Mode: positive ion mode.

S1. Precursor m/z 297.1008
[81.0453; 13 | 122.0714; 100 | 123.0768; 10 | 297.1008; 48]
Best ion formula, uncertain: C12H17N4O3S+. Confidence 0.78. Elutes at 0.8 min.
Annotated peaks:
m/z 81.0453 C4H5N2+
m/z 122.0714 C6H8N3+ (C6H9NO3S lost)
m/z 297.1008 precursor

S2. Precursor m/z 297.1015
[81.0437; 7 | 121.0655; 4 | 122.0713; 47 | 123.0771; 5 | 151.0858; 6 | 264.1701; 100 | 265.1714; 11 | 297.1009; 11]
Best ion formula, uncertain: C12H17N4O3S+. This scan alone may not settle the call. Much of the strong signal is not assigned to this ion. Elutes at 0.8 min.

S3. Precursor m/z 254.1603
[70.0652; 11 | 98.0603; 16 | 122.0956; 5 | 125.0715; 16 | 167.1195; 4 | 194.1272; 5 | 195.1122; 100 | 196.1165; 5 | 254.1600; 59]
Tentatively Verpacamide A, NC(N)=NCCCC1NC(=O)C2CCCN2C1=O or a related isomer (C11H19N5O2, [M+H]+). Likely class: Carboxylic acids and derivatives. Confidence 0.59. Elutes at 0.9 min.
Ranked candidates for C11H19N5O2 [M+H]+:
Verpacamide A, NC(N)=NCCCC1NC(=O)C2CCCN2C1=O (0.59)
something else (0.41)
Annotated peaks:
m/z 70.0652 C4H8N+ (C7H12N4O2 lost)
m/z 98.0603 C5H8NO+ (C6H12N4O lost)
m/z 122.0956 C8H12N+ (C3H8N4O2 lost)
m/z 125.0715 C6H9N2O+ (C5H11N3O lost)
m/z 194.1272 C10H16N3O+ (CH4N2O lost)
m/z 195.1122 C10H15N2O2+ (CH5N3 lost)
m/z 254.1600 precursor

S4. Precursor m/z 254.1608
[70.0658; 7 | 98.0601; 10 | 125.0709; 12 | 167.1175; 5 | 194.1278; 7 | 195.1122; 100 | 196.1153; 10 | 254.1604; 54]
Tentatively Verpacamide A, NC(N)=NCCCC1NC(=O)C2CCCN2C1=O or a related isomer (C11H19N5O2, [M+H]+). Likely class: Carboxylic acids and derivatives. Confidence 0.59. Elutes at 0.8 min.
Ranked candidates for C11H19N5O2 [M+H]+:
Verpacamide A, NC(N)=NCCCC1NC(=O)C2CCCN2C1=O (0.59)
something else (0.41)
Annotated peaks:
m/z 70.0658 C4H8N+ (C7H12N4O2 lost)
m/z 98.0601 C5H8NO+ (C6H12N4O lost)
m/z 125.0709 C6H9N2O+ (C5H11N3O lost)
m/z 167.1175 C9H15N2O+ (C2H5N3O lost)
m/z 194.1278 C10H16N3O+ (CH4N2O lost)
m/z 195.1122 C10H15N2O2+ (CH5N3 lost)
m/z 254.1604 precursor

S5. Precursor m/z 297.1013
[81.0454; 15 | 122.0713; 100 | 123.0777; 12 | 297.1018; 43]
Best ion formula, uncertain: C12H17N4O3S+. Confidence 0.78. Elutes at 0.9 min.
Annotated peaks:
m/z 81.0454 C4H5N2+
m/z 122.0713 C6H8N3+ (C6H9NO3S lost)
m/z 123.0777 C6H9N3+•
m/z 297.1018 precursor

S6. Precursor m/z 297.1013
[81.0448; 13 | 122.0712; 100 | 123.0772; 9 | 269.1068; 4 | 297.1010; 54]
Best ion formula, uncertain: C12H17N4O3S+. Confidence 0.78. Elutes at 0.8 min.
Annotated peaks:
m/z 81.0448 C4H5N2+
m/z 122.0712 C6H8N3+ (C6H9NO3S lost)
m/z 269.1068 C11H17N4O2S+ (CO lost)
m/z 297.1010 precursor

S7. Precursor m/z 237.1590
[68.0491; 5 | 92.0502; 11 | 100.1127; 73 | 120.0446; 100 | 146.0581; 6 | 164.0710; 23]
Likely Procaine, CCN(CC)CCOC(=O)c1ccc(N)cc1 (C13H20N2O2, [M+H]+). Likely class: Benzene and substituted derivatives. Confidence 0.88. Elutes at 0.9 min.
Ranked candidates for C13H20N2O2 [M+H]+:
Procaine, CCN(CC)CCOC(=O)c1ccc(N)cc1 (0.88)
Metabutethamine, CC(C)CNCCOC(=O)c1cccc(N)c1 (0.04)
something else (0.08)
Annotated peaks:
m/z 68.0491 C4H6N+ (C9H15NO2 lost)
m/z 92.0502 C6H6N+ (C7H15NO2 lost)
m/z 100.1127 C6H14N+ (C7H7NO2 lost)
m/z 120.0446 C7H6NO+ (*C(=O)c1ccc(N)cc1)
m/z 164.0710 C9H10NO2+ (*CCOC(=O)c1ccc(N)cc1)

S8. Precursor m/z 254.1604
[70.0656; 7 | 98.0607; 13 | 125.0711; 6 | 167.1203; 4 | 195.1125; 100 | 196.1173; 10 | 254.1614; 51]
Tentatively Verpacamide A, NC(N)=NCCCC1NC(=O)C2CCCN2C1=O or a related isomer (C11H19N5O2, [M+H]+). Likely class: Carboxylic acids and derivatives. Confidence 0.59. Elutes at 0.8 min.
Ranked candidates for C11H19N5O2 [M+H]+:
Verpacamide A, NC(N)=NCCCC1NC(=O)C2CCCN2C1=O (0.59)
something else (0.41)
Annotated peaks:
m/z 70.0656 C4H8N+ (C7H12N4O2 lost)
m/z 98.0607 C5H8NO+ (C6H12N4O lost)
m/z 125.0711 C6H9N2O+ (C5H11N3O lost)
m/z 195.1125 C10H15N2O2+ (CH5N3 lost)
m/z 254.1614 precursor

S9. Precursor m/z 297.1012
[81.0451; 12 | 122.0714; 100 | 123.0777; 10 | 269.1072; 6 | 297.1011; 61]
Best ion formula, uncertain: C12H17N4O3S+. Confidence 0.78. Elutes at 0.9 min.
Annotated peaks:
m/z 81.0451 C4H5N2+
m/z 122.0714 C6H8N3+ (C6H9NO3S lost)
m/z 269.1072 C11H17N4O2S+ (CO lost)
m/z 297.1011 precursor

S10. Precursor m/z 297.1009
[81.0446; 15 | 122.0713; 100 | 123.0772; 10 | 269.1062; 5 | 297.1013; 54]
Best ion formula, uncertain: C12H17N4O3S+. Confidence 0.78. Elutes at 0.9 min.
Annotated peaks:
m/z 81.0446 C4H5N2+
m/z 122.0713 C6H8N3+ (C6H9NO3S lost)
m/z 269.1062 C11H17N4O2S+ (CO lost)
m/z 297.1013 precursor

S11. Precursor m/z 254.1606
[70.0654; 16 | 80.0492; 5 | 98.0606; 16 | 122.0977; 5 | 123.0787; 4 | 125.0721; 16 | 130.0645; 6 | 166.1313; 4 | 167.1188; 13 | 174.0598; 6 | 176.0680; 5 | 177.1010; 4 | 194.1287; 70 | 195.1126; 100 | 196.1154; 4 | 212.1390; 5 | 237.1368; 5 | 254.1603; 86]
Tentatively Verpacamide A, NC(N)=NCCCC1NC(=O)C2CCCN2C1=O or a related isomer (C11H19N5O2, [M+H]+). Confidence 0.58. Elutes at 0.8 min.
Ranked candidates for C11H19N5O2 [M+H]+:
Verpacamide A, NC(N)=NCCCC1NC(=O)C2CCCN2C1=O (0.58)
something else (0.42)
Annotated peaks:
m/z 70.0654 C4H8N+ (C7H12N4O2 lost)
m/z 80.0492 C5H6N+ (C6H14N4O2 lost)
m/z 98.0606 C5H8NO+ (C6H12N4O lost)
m/z 130.0645 C9H8N+ (C2H12N4O2 lost)
m/z 177.1010 C10H13N2O+ (CH7N3O lost)
m/z 194.1287 C10H16N3O+ (CH4N2O lost)
m/z 195.1126 C10H15N2O2+ (CH5N3 lost)
m/z 212.1390 C10H18N3O2+ (CH2N2 lost)
m/z 254.1603 precursor

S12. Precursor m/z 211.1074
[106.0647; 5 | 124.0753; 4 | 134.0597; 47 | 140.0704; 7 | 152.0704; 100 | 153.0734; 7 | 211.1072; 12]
Tentatively CC(=O)NCc1c(CO)cnc(C)c1O (C10H14N2O3, [M+H]+). Confidence 0.65. Elutes at 0.9 min.
Ranked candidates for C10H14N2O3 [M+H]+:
CC(=O)NCc1c(CO)cnc(C)c1O (0.65)
CC(=O)NCc1c(C)cc(C)n(O)c1=O (0.04)
CC(=O)OCc1cnc(C)c(O)c1CN (0.04)
something else (0.27)
Annotated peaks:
m/z 106.0647 C7H8N+ (C3H7NO3 lost)
m/z 124.0753 C7H10NO+ (C3H5NO2 lost)
m/z 134.0597 C8H8NO+ (C2H7NO2 lost)
m/z 140.0704 C7H10NO2+ (C3H5NO lost)
m/z 152.0704 C8H10NO2+ (C2H5NO lost)
m/z 211.1072 precursor

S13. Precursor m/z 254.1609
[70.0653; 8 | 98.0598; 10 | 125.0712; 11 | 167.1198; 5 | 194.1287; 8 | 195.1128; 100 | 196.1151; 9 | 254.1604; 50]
Tentatively Verpacamide A, NC(N)=NCCCC1NC(=O)C2CCCN2C1=O or a related isomer (C11H19N5O2, [M+H]+). Likely class: Carboxylic acids and derivatives. Confidence 0.59. Elutes at 0.8 min.
Ranked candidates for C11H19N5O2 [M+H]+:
Verpacamide A, NC(N)=NCCCC1NC(=O)C2CCCN2C1=O (0.59)
something else (0.41)
Annotated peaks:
m/z 70.0653 C4H8N+ (C7H12N4O2 lost)
m/z 98.0598 C5H8NO+ (C6H12N4O lost)
m/z 125.0712 C6H9N2O+ (C5H11N3O lost)
m/z 194.1287 C10H16N3O+ (CH4N2O lost)
m/z 195.1128 C10H15N2O2+ (CH5N3 lost)
m/z 254.1604 precursor

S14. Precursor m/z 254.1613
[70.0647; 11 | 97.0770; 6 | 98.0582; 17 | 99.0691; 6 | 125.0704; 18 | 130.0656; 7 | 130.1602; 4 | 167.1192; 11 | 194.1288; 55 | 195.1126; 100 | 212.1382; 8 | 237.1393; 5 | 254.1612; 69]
Tentatively Verpacamide A, NC(N)=NCCCC1NC(=O)C2CCCN2C1=O or a related isomer (C11H19N5O2, [M+H]+). Likely class: Carboxylic acids and derivatives. Confidence 0.59. Elutes at 0.7 min.
Ranked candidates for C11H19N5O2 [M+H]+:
Verpacamide A, NC(N)=NCCCC1NC(=O)C2CCCN2C1=O (0.59)
something else (0.41)
Annotated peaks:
m/z 70.0647 C4H8N+ (C7H12N4O2 lost)
m/z 125.0704 C6H9N2O+ (C5H11N3O lost)
m/z 130.0656 C9H8N+ (C2H12N4O2 lost)
m/z 194.1288 C10H16N3O+ (CH4N2O lost)
m/z 195.1126 C10H15N2O2+ (CH5N3 lost)
m/z 212.1382 C10H18N3O2+ (CH2N2 lost)
m/z 254.1612 precursor

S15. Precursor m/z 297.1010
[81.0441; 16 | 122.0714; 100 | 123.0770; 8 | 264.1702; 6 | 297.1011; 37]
Best ion formula, uncertain: C12H17N4O3S+. Confidence 0.78. Elutes at 0.8 min.
Annotated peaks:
m/z 81.0441 C4H5N2+
m/z 122.0714 C6H8N3+ (C6H9NO3S lost)
m/z 297.1011 precursor

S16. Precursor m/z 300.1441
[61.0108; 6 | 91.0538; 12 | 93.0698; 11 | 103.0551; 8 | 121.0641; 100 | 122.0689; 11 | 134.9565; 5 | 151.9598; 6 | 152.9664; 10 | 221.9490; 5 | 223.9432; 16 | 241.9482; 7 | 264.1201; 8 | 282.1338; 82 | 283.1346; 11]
Mass differences fit H2O to 282.1338. Ranked ion formulas (unconfirmed): C14H22NO6+ 0.92. Top candidate: [M+H]+ of C14H21NO6. If C14H22NO6+: peaks explained: 282.1338 C14H20NO5+, 121.0641 C8H9O+, 103.0551 C8H7+, 93.0698 C7H9+, 91.0538 C7H7+. Elutes at 0.8 min.

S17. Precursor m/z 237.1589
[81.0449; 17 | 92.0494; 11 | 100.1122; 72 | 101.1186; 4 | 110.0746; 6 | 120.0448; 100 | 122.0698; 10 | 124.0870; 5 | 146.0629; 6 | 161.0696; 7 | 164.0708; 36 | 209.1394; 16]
Likely Procaine, CCN(CC)CCOC(=O)c1ccc(N)cc1 (C13H20N2O2, [M+H]+). Confidence 0.71. Elutes at 0.7 min.
Ranked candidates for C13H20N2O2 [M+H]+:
Procaine, CCN(CC)CCOC(=O)c1ccc(N)cc1 (0.71)
Metabutethamine, CC(C)CNCCOC(=O)c1cccc(N)c1 (0.11)
butethamine, CC(C)CNCCOC(=O)c1ccc(N)cc1 (0.07)
2-(diethylamino)ethyl 1H-azepine-4-carboxylate, CCN(CC)CCOC(=O)C1=CC=CNC=C1 (0.06)
something else (0.05)
Annotated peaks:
m/z 81.0449 C4H5N2+ (C9H16O2 lost)
m/z 92.0494 C6H6N+ (C7H15NO2 lost)
m/z 100.1122 C6H14N+ (C7H7NO2 lost)
m/z 120.0448 C7H6NO+ (*C(=O)c1ccc(N)cc1)
m/z 164.0708 C9H10NO2+ (*CCOC(=O)c1ccc(N)cc1)
m/z 209.1394 C12H19NO2+•

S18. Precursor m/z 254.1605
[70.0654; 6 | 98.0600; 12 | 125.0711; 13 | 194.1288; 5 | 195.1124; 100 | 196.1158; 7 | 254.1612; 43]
Tentatively Verpacamide A, NC(N)=NCCCC1NC(=O)C2CCCN2C1=O or a related isomer (C11H19N5O2, [M+H]+). Likely class: Carboxylic acids and derivatives. Confidence 0.59. Elutes at 0.8 min.
Ranked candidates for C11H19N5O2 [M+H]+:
Verpacamide A, NC(N)=NCCCC1NC(=O)C2CCCN2C1=O (0.59)
something else (0.41)
Annotated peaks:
m/z 70.0654 C4H8N+ (C7H12N4O2 lost)
m/z 98.0600 C5H8NO+ (C6H12N4O lost)
m/z 125.0711 C6H9N2O+ (C5H11N3O lost)
m/z 194.1288 C10H16N3O+ (CH4N2O lost)
m/z 195.1124 C10H15N2O2+ (CH5N3 lost)
m/z 254.1612 precursor

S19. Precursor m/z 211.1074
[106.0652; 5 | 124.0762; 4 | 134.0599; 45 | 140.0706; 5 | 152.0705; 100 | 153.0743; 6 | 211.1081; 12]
Tentatively CC(=O)NCc1c(CO)cnc(C)c1O (C10H14N2O3, [M+H]+). Likely class: Pyridines and derivatives. Confidence 0.64. Elutes at 0.9 min.
Ranked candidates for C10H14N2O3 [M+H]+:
CC(=O)NCc1c(CO)cnc(C)c1O (0.64)
CC(=O)NCc1c(C)cc(C)n(O)c1=O (0.04)
CC(=O)OCc1cnc(C)c(O)c1CN (0.04)
something else (0.28)
Annotated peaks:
m/z 106.0652 C7H8N+ (C3H7NO3 lost)
m/z 124.0762 C7H10NO+ (C3H5NO2 lost)
m/z 134.0599 C8H8NO+ (C2H7NO2 lost)
m/z 140.0706 C7H10NO2+ (C3H5NO lost)
m/z 152.0705 C8H10NO2+ (C2H5NO lost)
m/z 211.1081 precursor

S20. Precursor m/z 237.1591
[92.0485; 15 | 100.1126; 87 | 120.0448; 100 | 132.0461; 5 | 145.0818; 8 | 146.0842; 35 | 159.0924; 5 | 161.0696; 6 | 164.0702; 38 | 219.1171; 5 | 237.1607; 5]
Likely Procaine, CCN(CC)CCOC(=O)c1ccc(N)cc1 (C13H20N2O2, [M+H]+). Likely class: Benzene and substituted derivatives. Confidence 0.86. Elutes at 0.8 min.
Ranked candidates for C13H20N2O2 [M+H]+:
Procaine, CCN(CC)CCOC(=O)c1ccc(N)cc1 (0.86)
Metabutethamine, CC(C)CNCCOC(=O)c1cccc(N)c1 (0.04)
something else (0.10)
Annotated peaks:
m/z 92.0485 C6H6N+ (C7H15NO2 lost)
m/z 100.1126 C6H14N+ (C7H7NO2 lost)
m/z 120.0448 C7H6NO+ (*C(=O)c1ccc(N)cc1)
m/z 146.0842 C9H10N2+•
m/z 159.0924 C10H11N2+ (C3H10O2 lost)
m/z 164.0702 C9H10NO2+ (*CCOC(=O)c1ccc(N)cc1)
m/z 237.1607 precursor

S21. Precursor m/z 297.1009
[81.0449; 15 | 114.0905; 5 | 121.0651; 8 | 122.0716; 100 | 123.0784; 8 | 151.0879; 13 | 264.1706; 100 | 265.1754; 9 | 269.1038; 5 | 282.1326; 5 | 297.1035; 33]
Best ion formula, uncertain: C12H17N4O3S+. This scan alone may not settle the call. Confidence 0.76. Elutes at 0.8 min.
Annotated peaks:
m/z 81.0449 C4H5N2+
m/z 114.0905 C6H12NO+ (C6H5N3O2S lost)
m/z 121.0651 C8H9O+ (C4H8N4O2S lost)
m/z 122.0716 C6H8N3+ (C6H9NO3S lost)
m/z 269.1038 C11H17N4O2S+ (CO lost)
m/z 297.1035 precursor

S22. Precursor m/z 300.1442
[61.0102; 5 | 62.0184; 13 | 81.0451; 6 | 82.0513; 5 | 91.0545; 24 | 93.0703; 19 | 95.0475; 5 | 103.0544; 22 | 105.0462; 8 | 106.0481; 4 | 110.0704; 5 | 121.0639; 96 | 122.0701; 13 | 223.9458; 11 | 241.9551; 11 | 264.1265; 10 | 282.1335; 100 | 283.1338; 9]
Mass differences fit H2O to 282.1335. Ranked ion formulas (unconfirmed): C15H18N5O2+ 0.62. Top candidate: [M+H]+ of C15H17N5O2. If C15H18N5O2+: assigned ions: 282.1335 C15H16N5O+, 121.0639 C8H9O+, 110.0704 C5H8N3+, 103.0544 C8H7+, 93.0703 C7H9+, 91.0545 C7H7+, 81.0451 C4H5N2+. Elutes at 0.8 min.

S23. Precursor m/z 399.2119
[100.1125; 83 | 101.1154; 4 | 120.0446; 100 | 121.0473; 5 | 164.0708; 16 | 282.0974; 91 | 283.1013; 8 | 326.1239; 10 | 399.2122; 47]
Tentatively CCN(CC)CCOC(=O)c1ccc(NC2OC(CO)C(O)C(O)C2O)cc1 (C19H30N2O7, [M+H]+). Likely class: Benzene and substituted derivatives. Confidence 0.68. Elutes at 0.9 min.
Ranked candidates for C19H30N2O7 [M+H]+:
CCN(CC)CCOC(=O)c1ccc(NC2OC(CO)C(O)C(O)C2O)cc1 (0.68)
something else (0.32)
Annotated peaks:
m/z 100.1125 C6H14N+
m/z 120.0446 C7H6NO+
m/z 164.0708 C9H10NO2+
m/z 282.0974 C13H16NO6+ (C6H15NO lost)
m/z 326.1239 C15H20NO7+ (C4H11N lost)
m/z 399.2122 precursor

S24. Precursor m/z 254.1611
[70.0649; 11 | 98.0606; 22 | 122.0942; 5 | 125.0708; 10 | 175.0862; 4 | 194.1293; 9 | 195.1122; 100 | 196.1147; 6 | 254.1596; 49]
Tentatively Verpacamide A, NC(N)=NCCCC1NC(=O)C2CCCN2C1=O or a related isomer (C11H19N5O2, [M+H]+). Likely class: Carboxylic acids and derivatives. Confidence 0.58. Elutes at 0.8 min.
Ranked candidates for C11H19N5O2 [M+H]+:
Verpacamide A, NC(N)=NCCCC1NC(=O)C2CCCN2C1=O (0.58)
something else (0.42)
Annotated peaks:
m/z 70.0649 C4H8N+ (C7H12N4O2 lost)
m/z 98.0606 C5H8NO+ (C6H12N4O lost)
m/z 125.0708 C6H9N2O+ (C5H11N3O lost)
m/z 175.0862 C10H11N2O+ (CH9N3O lost)
m/z 194.1293 C10H16N3O+ (CH4N2O lost)
m/z 195.1122 C10H15N2O2+ (CH5N3 lost)
m/z 254.1596 precursor

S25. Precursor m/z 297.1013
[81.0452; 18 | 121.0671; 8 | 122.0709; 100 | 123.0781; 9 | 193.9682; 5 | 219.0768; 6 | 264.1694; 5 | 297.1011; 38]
Best ion formula, uncertain: C12H17N4O3S+. Confidence 0.78. Elutes at 0.7 min.
Annotated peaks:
m/z 81.0452 C4H5N2+
m/z 121.0671 C5H13OS+ (C7H4N4O2 lost)
m/z 122.0709 C6H8N3+ (C6H9NO3S lost)
m/z 219.0768 C11H11N2O3+ (CH6N2S lost)
m/z 297.1011 precursor

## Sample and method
Species: Streptomyces sp. BRA-346
Acquired on: ESI-qQTOF Impact II
Medium: A1 medium
Dose: 100 uM
Treatment: procaine
Study: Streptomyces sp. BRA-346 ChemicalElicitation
